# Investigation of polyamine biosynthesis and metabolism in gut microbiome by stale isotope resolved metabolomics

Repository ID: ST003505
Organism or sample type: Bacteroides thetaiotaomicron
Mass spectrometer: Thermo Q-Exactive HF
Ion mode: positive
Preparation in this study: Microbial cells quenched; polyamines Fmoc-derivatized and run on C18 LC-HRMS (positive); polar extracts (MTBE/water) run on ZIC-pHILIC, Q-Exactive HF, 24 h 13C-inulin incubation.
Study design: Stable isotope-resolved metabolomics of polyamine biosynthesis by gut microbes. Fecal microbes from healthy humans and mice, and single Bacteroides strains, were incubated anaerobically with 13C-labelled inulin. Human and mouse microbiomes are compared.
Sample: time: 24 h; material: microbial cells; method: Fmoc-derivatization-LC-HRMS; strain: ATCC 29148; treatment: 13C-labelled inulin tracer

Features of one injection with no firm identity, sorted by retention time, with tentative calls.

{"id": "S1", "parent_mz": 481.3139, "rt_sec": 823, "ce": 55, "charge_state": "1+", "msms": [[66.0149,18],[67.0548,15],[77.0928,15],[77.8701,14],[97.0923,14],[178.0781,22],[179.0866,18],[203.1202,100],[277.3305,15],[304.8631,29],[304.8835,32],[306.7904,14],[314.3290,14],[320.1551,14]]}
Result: Composition C25H46NaO7+; not identified further. Another ion of the same compound would help confirm this. Some main peaks are unassigned, so the spectrum may be mixed.

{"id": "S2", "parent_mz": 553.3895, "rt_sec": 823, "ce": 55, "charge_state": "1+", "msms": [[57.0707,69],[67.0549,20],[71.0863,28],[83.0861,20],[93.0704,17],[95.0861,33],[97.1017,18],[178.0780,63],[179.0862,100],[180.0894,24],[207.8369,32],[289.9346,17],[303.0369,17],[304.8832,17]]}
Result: Composition C30H58NaO5S+; not identified further. Another ion of the same compound would help confirm this.

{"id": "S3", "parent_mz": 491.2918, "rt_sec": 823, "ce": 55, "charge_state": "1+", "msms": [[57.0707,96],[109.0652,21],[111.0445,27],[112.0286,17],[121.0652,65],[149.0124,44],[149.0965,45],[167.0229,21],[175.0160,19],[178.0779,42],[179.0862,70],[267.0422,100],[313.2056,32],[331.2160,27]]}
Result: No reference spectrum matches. No confident formula. Fragments with one fitting formula: 149.0965 C10H13O+, 121.0652 C8H9O+, 111.0445 C6H7O2+, 109.0652 C7H9O+.

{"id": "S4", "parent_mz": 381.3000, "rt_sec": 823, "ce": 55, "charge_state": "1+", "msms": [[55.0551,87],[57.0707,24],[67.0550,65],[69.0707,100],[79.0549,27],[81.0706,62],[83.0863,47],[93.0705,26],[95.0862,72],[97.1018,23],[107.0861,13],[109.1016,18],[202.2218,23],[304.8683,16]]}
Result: Best ion formula, uncertain: C23H41O4+.
Annotated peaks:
- 109.1016 = C8H13+
- 107.0861 = C8H11+
- 97.1018 = C7H13+
- 95.0862 = C7H11+
- 93.0705 = C7H9+
- 83.0863 = C6H11+
- 81.0706 = C6H9+
- 79.0549 = C6H7+
- 69.0707 = C5H9+
- 67.0550 = C5H7+
- 57.0707 = C4H9+
- 55.0551 = C4H7+

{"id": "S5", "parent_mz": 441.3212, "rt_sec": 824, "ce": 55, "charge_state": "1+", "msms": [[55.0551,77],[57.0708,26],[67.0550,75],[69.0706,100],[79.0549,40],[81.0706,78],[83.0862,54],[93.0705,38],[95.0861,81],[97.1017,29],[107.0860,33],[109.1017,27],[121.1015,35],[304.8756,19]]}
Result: C25H45O6+; most likely C25H44O6 as [M+H]+. No structure assigned. Confidence 0.83.
Annotated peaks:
- 121.1015 = C9H13+
- 109.1017 = C8H13+
- 107.0860 = C8H11+
- 97.1017 = C7H13+
- 95.0861 = C7H11+
- 93.0705 = C7H9+
- 83.0862 = C6H11+
- 81.0706 = C6H9+
- 79.0549 = C6H7+
- 69.0706 = C5H9+
- 67.0550 = C5H7+
- 57.0708 = C4H9+
- 55.0551 = C4H7+

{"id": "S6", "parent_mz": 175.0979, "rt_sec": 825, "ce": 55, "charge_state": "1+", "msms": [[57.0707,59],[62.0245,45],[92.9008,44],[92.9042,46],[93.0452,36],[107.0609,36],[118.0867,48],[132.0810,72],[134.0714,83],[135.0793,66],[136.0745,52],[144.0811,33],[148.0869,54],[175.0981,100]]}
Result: Best ion formula, uncertain: C9H11N4+.

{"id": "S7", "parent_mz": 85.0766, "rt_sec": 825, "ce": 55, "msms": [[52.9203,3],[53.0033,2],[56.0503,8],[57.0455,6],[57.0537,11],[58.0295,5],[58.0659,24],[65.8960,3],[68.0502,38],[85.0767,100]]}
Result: C4H9N2+; most likely C4H8N2 as [M+H]+. No structure assigned. Confidence 0.84.
Annotated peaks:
- 85.0767 = C4H9N2+ precursor
- 68.0502 = C4H6N+ (loss of NH3)
- 58.0659 = C3H8N+ (loss of HCN)
- 57.0455 = C2H5N2+ (loss of C2H4)
- 56.0503 = C3H6N+ (loss of CH3N)

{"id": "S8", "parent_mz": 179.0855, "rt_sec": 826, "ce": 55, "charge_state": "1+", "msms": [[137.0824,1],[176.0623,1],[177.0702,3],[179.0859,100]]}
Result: Composition C14H11+; not identified further. May be an in-source fragment.
